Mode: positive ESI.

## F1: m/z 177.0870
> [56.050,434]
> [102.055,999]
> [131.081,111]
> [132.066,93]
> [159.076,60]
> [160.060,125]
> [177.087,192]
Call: Likely Ethylenediaminediacetic acid, O=C(O)CNCCNCC(=O)O (C6H12N2O4, [M+H]+). Likely class: Carboxylic acids and derivatives. Confidence 0.72. Elutes at 1.0 min.
Chance of each structure for C6H12N2O4 [M+H]+: Ethylenediaminediacetic acid, O=C(O)CNCCNCC(=O)O (72%); 2-[2-aminoethyl(carboxymethyl)amino]acetic acid, NCCN(CC(=O)O)CC(=O)O (11%); something else (17%)
Peak formulas, by exact mass: 56.050: C3H6N+; 102.055: C4H8NO2+ (piece *CCNCC(=O)O); 131.081: C5H11N2O2+ (loss of CH2O2); 132.066: C5H10NO3+ (loss of CH3NO); 159.076: C6H11N2O3+ (loss of H2O); 160.060: C6H10NO4+ (loss of NH3); 177.087: C6H13N2O4+ (precursor)

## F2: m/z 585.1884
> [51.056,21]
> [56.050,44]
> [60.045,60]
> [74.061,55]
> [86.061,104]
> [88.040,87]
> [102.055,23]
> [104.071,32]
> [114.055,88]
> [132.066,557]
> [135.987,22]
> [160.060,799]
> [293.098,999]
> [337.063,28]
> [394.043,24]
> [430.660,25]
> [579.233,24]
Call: The ion is C20H33N4O16+. Likely class: Carboxylic acids and derivatives. Confidence 0.99. Elutes at 1.0 min.
Peak formulas, by exact mass: 56.050: C3H6N+; 60.045: C2H6NO+; 74.061: C3H8NO+; 86.061: C4H8NO+; 88.040: C3H6NO2+; 114.055: C5H8NO2+; 132.066: C5H10NO3+; 160.060: C6H10NO4+

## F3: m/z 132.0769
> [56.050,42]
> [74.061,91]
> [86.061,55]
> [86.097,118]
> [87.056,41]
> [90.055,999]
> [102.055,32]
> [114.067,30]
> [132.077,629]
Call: Likely Creatine, CN(CC(=O)O)C(=N)N (C4H9N3O2, [M+H]+). Likely class: Carboxylic acids and derivatives. Confidence 0.88. Elutes at 1.0 min.
Chance of each structure for C4H9N3O2 [M+H]+: Creatine, CN(CC(=O)O)C(=N)N (88%); something else (12%)
Peak formulas, by exact mass: 56.050: C3H6N+ (loss of CH4N2O2); 74.061: C3H8NO+ (loss of CH2N2O); 87.056: C3H7N2O+ (loss of CH3NO); 90.055: C3H8NO2+ (loss of CH2N2); 132.077: C4H10N3O2+ (precursor)

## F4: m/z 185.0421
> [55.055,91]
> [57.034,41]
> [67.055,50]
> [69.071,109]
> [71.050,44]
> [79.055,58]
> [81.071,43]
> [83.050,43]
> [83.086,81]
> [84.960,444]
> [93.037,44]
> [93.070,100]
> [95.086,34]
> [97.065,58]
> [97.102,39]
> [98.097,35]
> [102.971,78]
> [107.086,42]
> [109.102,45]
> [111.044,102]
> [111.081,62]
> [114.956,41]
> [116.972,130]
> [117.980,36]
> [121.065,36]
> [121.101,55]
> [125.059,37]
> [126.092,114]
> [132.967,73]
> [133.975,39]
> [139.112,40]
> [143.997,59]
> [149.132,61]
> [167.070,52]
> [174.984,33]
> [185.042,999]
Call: Tentative composition C6H10NaO5+. A better scan would help confirm this. Elutes at 1.0 min.

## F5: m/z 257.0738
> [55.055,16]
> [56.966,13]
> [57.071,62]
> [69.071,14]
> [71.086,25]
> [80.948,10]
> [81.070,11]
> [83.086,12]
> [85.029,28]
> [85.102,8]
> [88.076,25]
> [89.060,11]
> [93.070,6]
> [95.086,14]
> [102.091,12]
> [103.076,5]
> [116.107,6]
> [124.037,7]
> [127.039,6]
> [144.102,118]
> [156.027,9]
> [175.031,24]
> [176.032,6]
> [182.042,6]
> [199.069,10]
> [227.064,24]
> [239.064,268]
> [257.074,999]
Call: Tentative composition C8H14N2NaO6+. Elutes at 1.0 min.

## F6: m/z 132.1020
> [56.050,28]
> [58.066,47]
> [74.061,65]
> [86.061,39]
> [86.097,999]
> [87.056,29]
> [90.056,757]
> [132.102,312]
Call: [M+H]+ of C6H13NO2; a weak lead is Leucine, CC(C)CC(N)C(=O)O or something close to it. Likely class: Carboxylic acids and derivatives. Confidence 0.56. Elutes at 1.1 min.
Chance of each structure for C6H13NO2 [M+H]+: Leucine, CC(C)CC(N)C(=O)O (56%); Isoleucine, CCC(C)C(N)C(=O)O (6%); something else (38%)
Peak formulas, by exact mass: 58.066: C3H8N+ (loss of C3H6O2); 74.061: C3H8NO+ (loss of C3H6O); 86.097: C5H12N+ (loss of CH2O2); 90.056: C3H8NO2+ (loss of C3H6); 132.102: C6H14NO2+ (precursor)

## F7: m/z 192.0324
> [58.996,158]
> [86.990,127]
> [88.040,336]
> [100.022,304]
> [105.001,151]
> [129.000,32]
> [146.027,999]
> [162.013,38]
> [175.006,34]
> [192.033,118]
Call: Tentatively 2-methyl-1,3-thiazolidine-2,4-dicarboxylic acid, CC1(C(=O)O)NC(C(=O)O)CS1 (C6H9NO4S, [M+H]+). Likely class: Carboxylic acids and derivatives. Confidence 0.50. Elutes at 1.1 min.
Chance of each structure for C6H9NO4S [M+H]+: 2-methyl-1,3-thiazolidine-2,4-dicarboxylic acid, CC1(C(=O)O)NC(C(=O)O)CS1 (50%); 2-(carboxymethyl)-1,3-thiazolidine-4-carboxylic acid, O=C(O)CC1NC(C(=O)O)CS1 (8%); 2-methyl-1,3-thiazolidine-2,5-dicarboxylic acid, CC1(C(=O)O)NCC(C(=O)O)S1 (5%); thiomorpholine-3,5-dicarboxylic acid, O=C(O)C1CSCC(C(=O)O)N1 (4%); something else (33%)
Peak formulas, by exact mass: 58.996: C2H3S+; 86.990: C3H3OS+; 88.040: C3H6NO2+; 100.022: C4H6NS+ (loss of C2H4O4); 105.001: C3H5O2S+ (loss of C3H5NO2); 146.027: C5H8NO2S+ (loss of CH2O2); 192.033: C6H10NO4S+ (precursor)

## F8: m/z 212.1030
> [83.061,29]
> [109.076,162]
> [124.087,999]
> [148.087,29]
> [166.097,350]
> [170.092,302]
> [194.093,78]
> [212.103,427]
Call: Tentatively N-Acetyl-1-methyl-histidine, CC(=O)NC(Cc1cn(C)cn1)C(=O)O (C9H13N3O3, [M+H]+). Likely class: Carboxylic acids and derivatives. Confidence 0.52. Elutes at 1.1 min.
Chance of each structure for C9H13N3O3 [M+H]+: N-Acetyl-1-methyl-histidine, CC(=O)NC(Cc1cn(C)cn1)C(=O)O (52%); N-Acetyl-3-methylhistidine, CC(=O)NC(Cc1cncn1C)C(=O)O (5%); something else (43%)
Peak formulas, by exact mass: 109.076: C6H9N2+; 124.087: C6H10N3+ (loss of C3H4O3); 166.097: C8H12N3O+ (loss of CH2O2); 170.092: C7H12N3O2+ (loss of C2H2O); 194.093: C9H12N3O2+ (loss of H2O); 212.103: C9H14N3O3+ (precursor)

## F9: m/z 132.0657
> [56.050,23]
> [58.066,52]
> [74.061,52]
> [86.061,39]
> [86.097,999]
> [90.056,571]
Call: The ion is C5H10NO3+. Possibly formed in the source. Elutes at 1.1 min.

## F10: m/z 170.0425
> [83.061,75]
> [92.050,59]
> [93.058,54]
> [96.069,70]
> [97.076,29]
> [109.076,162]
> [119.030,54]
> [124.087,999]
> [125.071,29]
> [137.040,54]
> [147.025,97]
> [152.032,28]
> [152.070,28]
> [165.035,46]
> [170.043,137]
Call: Tentative composition C5H9NNaO4+. Much of the strong signal is not assigned to this ion. Elutes at 1.1 min.

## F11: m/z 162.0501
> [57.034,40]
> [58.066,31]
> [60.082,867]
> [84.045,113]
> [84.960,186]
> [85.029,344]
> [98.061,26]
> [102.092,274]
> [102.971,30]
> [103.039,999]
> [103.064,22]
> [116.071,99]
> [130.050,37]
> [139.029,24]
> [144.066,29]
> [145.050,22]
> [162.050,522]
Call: Fragments with one fitting formula: 84.045 C4H6NO+. Elutes at 1.1 min.

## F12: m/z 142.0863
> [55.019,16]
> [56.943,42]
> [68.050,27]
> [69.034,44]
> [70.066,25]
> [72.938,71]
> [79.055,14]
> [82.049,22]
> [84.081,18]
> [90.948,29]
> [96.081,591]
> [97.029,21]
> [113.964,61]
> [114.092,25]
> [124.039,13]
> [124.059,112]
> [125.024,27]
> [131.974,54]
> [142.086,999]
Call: The ion is C7H12NO2+. A better scan would help confirm this. Confidence 0.95. Elutes at 1.1 min.
Peak formulas, by exact mass: 68.050: C4H6N+ (loss of C3H6O2); 69.034: C4H5O+ (loss of C3H7NO); 70.066: C4H8N+ (loss of C3H4O2); 96.081: C6H10N+ (loss of CH2O2); 114.092: C6H12NO+ (loss of CO); 142.086: C7H12NO2+ (precursor)

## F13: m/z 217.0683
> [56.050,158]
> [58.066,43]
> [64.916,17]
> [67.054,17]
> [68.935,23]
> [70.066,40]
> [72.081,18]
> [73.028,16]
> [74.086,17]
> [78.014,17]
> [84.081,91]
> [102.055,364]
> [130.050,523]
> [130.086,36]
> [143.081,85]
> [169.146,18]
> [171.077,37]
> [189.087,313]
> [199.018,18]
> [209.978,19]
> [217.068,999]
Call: Fragments with one fitting formula: 171.077 C7H11N2O3+, 70.066 C4H8N+. Elutes at 1.2 min.

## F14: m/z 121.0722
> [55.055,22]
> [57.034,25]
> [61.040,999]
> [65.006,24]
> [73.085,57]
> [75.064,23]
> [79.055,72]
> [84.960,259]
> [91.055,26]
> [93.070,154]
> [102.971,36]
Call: Possibly a dimer of the ion at 61.040. Elutes at 1.2 min.

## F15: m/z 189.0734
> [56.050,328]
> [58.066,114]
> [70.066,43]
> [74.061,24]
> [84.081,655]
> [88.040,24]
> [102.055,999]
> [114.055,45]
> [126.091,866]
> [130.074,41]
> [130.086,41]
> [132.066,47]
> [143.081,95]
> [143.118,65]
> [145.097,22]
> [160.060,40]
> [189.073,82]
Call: Fragments with one fitting formula: 84.081 C5H10N+. Elutes at 1.2 min.

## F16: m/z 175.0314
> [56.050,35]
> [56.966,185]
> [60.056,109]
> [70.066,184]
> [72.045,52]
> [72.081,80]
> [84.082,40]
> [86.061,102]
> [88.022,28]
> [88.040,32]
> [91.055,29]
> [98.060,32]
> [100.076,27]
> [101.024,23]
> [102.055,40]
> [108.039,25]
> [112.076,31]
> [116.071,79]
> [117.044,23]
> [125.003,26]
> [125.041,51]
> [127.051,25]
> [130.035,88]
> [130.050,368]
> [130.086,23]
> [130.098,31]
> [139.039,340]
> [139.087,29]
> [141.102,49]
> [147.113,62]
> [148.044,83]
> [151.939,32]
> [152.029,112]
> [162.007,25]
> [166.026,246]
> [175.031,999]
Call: Fragments with one fitting formula: 130.050 C5H8NO3+, 102.055 C4H8NO2+, 101.024 C4H5O3+, 98.060 C5H8NO+. Elutes at 1.2 min.

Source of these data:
Sample origin: Homo sapiens
Study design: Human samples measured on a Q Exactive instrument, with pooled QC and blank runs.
Method: Q Exactive
Study: data grenoble-08-06-2020-blabla
Tags: chu
